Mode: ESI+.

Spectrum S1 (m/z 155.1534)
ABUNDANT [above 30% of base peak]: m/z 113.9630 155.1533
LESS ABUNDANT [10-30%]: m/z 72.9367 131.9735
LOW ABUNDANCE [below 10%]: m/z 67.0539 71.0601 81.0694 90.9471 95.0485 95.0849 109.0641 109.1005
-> Fragments with one fitting formula: 109.1005 C8H13+, 67.0539 C5H7+. Retention time: 3.9 min.

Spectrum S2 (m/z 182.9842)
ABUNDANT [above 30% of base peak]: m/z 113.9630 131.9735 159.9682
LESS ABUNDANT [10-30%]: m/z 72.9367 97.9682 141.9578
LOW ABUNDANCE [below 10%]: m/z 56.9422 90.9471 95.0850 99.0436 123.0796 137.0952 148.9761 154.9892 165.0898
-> Likely inorganic or metal-containing ion. Retention time: 4.4 min.

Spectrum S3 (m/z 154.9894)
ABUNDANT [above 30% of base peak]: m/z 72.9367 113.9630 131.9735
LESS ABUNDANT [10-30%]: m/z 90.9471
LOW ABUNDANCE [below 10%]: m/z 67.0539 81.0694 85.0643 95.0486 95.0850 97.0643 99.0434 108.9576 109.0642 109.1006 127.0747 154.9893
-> Likely inorganic or metal-containing ion. Retention time: 4.4 min.

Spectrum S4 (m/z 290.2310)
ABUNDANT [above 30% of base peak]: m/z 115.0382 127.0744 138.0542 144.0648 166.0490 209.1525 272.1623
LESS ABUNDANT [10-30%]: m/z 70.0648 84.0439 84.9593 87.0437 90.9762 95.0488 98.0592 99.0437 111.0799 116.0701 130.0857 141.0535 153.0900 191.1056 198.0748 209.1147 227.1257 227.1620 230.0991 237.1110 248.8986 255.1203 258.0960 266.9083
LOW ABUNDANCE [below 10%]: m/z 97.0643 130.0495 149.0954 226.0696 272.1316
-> Fragments with one fitting formula: 130.0857 C6H12NO2+, 116.0701 C5H10NO2+, 87.0437 C4H7O2+, 84.0439 C4H6NO+, 70.0648 C4H8N+. Possible markers: 84.0439 (glutamate or glutamine fragment), 70.0648 (proline immonium). Retention time: 4.0 min.

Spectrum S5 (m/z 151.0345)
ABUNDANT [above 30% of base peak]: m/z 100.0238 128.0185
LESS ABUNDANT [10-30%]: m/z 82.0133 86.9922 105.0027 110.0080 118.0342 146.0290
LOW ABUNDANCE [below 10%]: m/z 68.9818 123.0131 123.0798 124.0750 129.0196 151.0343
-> Likely magnesium adduct ion: MgC5H7N2O2+. Retention time: 4.4 min.

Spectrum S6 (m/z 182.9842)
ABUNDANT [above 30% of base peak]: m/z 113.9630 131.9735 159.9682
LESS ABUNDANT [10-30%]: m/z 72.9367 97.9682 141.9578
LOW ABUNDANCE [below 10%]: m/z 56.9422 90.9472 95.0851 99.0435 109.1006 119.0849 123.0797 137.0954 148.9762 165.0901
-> Likely inorganic or metal-containing ion. Retention time: 4.1 min.

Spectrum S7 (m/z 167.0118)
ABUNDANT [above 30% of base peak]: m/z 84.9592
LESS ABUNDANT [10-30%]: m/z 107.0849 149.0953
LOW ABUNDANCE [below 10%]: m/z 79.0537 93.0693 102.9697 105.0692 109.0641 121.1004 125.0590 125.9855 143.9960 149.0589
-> Likely calcium adduct ion: CaC5H7N2O2+. Retention time: 4.3 min.

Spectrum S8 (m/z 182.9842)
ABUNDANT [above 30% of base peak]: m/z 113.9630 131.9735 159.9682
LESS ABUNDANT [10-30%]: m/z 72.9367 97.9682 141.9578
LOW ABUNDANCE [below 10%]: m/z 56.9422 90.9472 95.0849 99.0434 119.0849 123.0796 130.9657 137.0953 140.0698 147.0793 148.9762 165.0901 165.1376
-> Likely inorganic or metal-containing ion. Retention time: 4.0 min.

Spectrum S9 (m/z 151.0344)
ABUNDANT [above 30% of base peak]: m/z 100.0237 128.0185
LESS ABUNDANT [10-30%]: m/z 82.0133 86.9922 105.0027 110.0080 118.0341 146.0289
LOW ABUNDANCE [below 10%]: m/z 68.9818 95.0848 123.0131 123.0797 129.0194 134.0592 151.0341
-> Likely magnesium adduct ion: MgC5H7N2O2+. Retention time: 3.9 min.

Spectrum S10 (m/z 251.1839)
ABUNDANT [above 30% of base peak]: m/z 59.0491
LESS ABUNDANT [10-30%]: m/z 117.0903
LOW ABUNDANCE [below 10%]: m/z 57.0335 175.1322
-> [M+H]+ of C12H26O5; best candidate, uncertain: Tetrapropylene glycol, CC(O)COC(C)COC(C)COC(C)CO. Likely class: Organooxygen compounds. Retention time: 4.4 min.
Candidates for C12H26O5 [M+H]+, with the chance of each: Tetrapropylene glycol, CC(O)COC(C)COC(C)COC(C)CO: 0.53 | CC(O)COCC(C)OC(C)COCC(C)O: 0.07 | 1-[2-[2-(2-hydroxypropoxy)propoxy]propoxy]propan-2-ol, CC(O)COCC(C)OCC(C)OCC(C)O: 0.06 | 3-[3-[3-(3-hydroxypropoxy)propoxy]propoxy]propan-1-ol, OCCCOCCCOCCCOCCCO: 0.04 | something else: 0.30
Assigned peaks: m/z 57.0335 C3H5O+ | m/z 59.0491 C3H7O+ | m/z 117.0903 C6H13O2+

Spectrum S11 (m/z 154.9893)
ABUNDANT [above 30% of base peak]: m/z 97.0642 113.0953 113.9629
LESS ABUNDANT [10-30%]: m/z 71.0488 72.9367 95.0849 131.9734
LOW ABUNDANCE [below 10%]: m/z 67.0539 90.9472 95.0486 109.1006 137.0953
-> Likely iron adduct ion: FeC4H7N2O+. A better scan would help confirm this. Retention time: 4.1 min.

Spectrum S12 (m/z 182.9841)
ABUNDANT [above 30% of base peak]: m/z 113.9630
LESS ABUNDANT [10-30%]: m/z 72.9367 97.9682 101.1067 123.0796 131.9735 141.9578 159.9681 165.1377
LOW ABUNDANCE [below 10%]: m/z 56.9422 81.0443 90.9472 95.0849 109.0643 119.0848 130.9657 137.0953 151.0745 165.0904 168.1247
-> Likely inorganic or metal-containing ion. Retention time: 4.2 min.

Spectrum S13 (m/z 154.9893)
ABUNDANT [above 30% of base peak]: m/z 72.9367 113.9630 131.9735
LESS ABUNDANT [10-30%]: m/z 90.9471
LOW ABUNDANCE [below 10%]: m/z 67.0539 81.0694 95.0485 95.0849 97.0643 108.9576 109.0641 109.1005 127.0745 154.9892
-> Likely inorganic or metal-containing ion. Retention time: 4.2 min.

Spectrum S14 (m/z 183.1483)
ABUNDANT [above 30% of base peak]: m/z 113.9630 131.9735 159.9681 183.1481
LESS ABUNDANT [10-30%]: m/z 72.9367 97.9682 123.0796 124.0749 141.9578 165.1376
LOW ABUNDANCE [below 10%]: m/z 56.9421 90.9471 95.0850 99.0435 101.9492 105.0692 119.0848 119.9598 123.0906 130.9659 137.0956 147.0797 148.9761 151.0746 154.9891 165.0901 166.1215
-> Likely inorganic or metal-containing ion. Retention time: 3.9 min.

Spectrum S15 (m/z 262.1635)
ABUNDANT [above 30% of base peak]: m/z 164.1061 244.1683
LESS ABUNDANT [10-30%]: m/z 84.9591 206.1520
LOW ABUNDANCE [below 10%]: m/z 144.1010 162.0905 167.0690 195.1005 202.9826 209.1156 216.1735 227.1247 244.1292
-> The ion is C12H24NO5+. A better scan would help confirm this. Retention time: 4.2 min.

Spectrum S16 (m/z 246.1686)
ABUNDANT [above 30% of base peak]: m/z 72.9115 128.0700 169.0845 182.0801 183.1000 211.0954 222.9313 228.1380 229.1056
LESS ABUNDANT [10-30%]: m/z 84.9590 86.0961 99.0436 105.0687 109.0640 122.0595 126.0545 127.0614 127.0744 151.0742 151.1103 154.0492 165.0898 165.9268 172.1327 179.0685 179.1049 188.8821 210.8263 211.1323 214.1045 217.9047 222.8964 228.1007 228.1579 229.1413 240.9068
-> Best ion formula, uncertain: C12H24NO4+. Retention time: 4.1 min.

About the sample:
Listed for the study as a whole: environmental samples, Synechococcus
Acquired on: Q Exactive Plus
Preparation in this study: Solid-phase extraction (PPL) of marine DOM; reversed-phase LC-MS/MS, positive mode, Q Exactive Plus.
Study design: Interlaboratory comparison of LC-MS analysis of marine dissolved organic matter and algal extracts. Samples include an algal extract (A), a marine sample (M), and mixtures of the algal extract spiked into M at different amounts, run in triplicate.
This injection: material: algal extract; method: positive mode MS2, Q Exactive Plus
Project: DOM Inter-Laboratory-LCMS-2021-Lab030
MassIVE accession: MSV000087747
